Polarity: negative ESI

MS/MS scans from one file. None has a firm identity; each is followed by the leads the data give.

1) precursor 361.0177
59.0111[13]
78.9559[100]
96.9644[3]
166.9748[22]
Ion formula probably C9H14O13P-. Some main peaks are unassigned, so the spectrum may be mixed.

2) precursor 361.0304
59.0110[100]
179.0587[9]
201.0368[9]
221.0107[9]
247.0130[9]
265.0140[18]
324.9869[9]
Tentative formulas, best first: C13H15Cl2N4O2S- (score 0.29, explains 90%). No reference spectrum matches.

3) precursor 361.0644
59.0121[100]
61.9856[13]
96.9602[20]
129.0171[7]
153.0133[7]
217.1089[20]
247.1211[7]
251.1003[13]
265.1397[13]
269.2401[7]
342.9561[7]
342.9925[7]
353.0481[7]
Low-mass fragments fit 59.0121 C2H3O2-. Tentative formulas, best first: C12H17N4O5S2- (score 0.09, explains 58%). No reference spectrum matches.
